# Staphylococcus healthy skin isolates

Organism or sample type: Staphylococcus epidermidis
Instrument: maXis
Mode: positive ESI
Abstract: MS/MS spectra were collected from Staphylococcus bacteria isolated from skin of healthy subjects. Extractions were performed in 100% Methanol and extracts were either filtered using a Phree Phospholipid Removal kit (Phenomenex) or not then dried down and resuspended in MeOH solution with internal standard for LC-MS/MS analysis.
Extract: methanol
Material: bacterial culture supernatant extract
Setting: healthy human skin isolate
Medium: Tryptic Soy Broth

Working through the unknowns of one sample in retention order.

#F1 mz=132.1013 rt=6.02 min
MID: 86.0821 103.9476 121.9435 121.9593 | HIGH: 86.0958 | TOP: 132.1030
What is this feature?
Ion C6H14NO2+, likely [M+H]+ of C6H13NO2; structure open. Likely class: Carboxylic acids and derivatives. A better scan would help confirm this. Confidence 0.89.
Peak formulas, by exact mass: 86.0958: C5H12N+ (loss of CH2O2) | 132.1030: precursor
Structure candidates for C6H13NO2 [M+H]+, most likely first: Isoleucine, CCC(C)C(N)C(=O)O: 30% | Leucine, CC(C)CC(N)C(=O)O: 4% | none of these: 66%

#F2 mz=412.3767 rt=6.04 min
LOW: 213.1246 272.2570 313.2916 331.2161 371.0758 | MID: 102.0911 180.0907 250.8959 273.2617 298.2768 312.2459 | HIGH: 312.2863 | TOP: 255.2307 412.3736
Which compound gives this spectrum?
Ion C25H50NO3+, likely [M+H]+ of C25H49NO3; structure open. Likely class: Fatty Acyls. Confidence 0.86.
Peak formulas, by exact mass: 102.0911: C5H12NO+ | 255.2307: C16H31O2+ | 272.2570: C16H34NO2+ | 298.2768: C18H36NO2+ | 312.2863: C19H38NO2+ | 412.3736: precursor
Structure candidates for C25H49NO3 [M+H]+, most likely first: CCCCCCCCCCCCCC(=O)OCCN1C(C)(C)CC(O)CC1(C)C (in silico): 20% | none of these: 80%

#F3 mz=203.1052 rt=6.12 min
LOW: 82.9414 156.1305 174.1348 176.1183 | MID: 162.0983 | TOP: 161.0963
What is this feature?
[M+H]+ of C13H14O2; a weak lead is CC(=O)c1ccc2c(c1)C=CC(C)(C)O2 or something close to it. A better scan would help confirm this. Confidence 0.57.
Peak formulas, by exact mass: 161.0963: C11H13O+ (loss of C2H2O)
Structure candidates for C13H14O2 [M+H]+, most likely first: CC(=O)c1ccc2c(c1)C=CC(C)(C)O2: 40% | octadecanoyl-[ACP], C=C(C)C1Cc2cc(C(C)=O)ccc2O1: 8% | none of these: 52%

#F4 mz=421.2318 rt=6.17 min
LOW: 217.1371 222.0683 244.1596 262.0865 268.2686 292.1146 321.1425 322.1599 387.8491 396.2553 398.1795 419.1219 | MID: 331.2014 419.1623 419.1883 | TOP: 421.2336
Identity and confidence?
Best ion formula, uncertain: C18H39NaO7P+. A better scan would help confirm this.

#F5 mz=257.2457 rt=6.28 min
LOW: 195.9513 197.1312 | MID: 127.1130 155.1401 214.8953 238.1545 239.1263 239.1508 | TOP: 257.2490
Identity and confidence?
Best ion formula, uncertain: C16H33O2+. A better scan would help confirm this.

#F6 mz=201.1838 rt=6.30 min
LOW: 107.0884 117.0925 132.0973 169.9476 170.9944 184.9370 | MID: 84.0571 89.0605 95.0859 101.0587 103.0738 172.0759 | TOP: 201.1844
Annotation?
Ion C12H25O2+, likely [M+H]+ of C12H24O2; structure open. Confidence 0.79.
Peak formulas, by exact mass: 95.0859: C7H11+ | 101.0587: C5H9O2+ | 103.0738: C5H11O2+ (loss of C7H14) | 117.0925: C6H13O2+ (loss of C6H12) | 201.1844: precursor
Structure candidates for C12H24O2 [M+H]+, most likely first: Dodecanoic acid, CCCCCCCCCCCC(=O)O: 29% | Decyl acetate, CCCCCCCCCCOC(C)=O: 21% | Methyl undecanoate, CCCCCCCCCCC(=O)OC: 13% | Octyl butyrate, CCCCCCCCOC(=O)CCC: 8% | none of these: 29%

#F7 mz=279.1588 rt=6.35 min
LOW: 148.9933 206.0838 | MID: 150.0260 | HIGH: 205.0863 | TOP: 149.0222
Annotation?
[M+H]+ of C16H22O4; a weak lead is Dibutyl phthalate, CCCCOC(=O)c1ccccc1C(=O)OCCCC or something close to it. Likely class: Benzene and substituted derivatives. A better scan would help confirm this. Confidence 0.55.
Peak formulas, by exact mass: 149.0222: C8H5O3+ | 205.0863: C12H13O3+ (loss of C4H10O)
Structure candidates for C16H22O4 [M+H]+, most likely first: Dibutyl phthalate, CCCCOC(=O)c1ccccc1C(=O)OCCCC: 26% | Diisobutyl phthalate, CC(C)COC(=O)c1ccccc1C(=O)OCC(C)C: 5% | Octyl hydrogen phthalate, CCCCCCCCOC(=O)c1ccccc1C(=O)O: 3% | Butyl isobutyl phthalate, CCCCOC(=O)c1ccccc1C(=O)OCC(C)C: 3% | none of these: 63%

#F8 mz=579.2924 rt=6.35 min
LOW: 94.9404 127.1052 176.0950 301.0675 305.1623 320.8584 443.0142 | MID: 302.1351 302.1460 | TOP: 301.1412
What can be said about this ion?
[2M+Na]+ of C16H22O4; a weak lead is Dibutyl phthalate, CCCCOC(=O)c1ccccc1C(=O)OCCCC or something close to it. Likely class: Benzene and substituted derivatives. Another ion of the same compound would help confirm this. Confidence 0.55.
Peak formulas, by exact mass: 305.1623: C14H25O7+
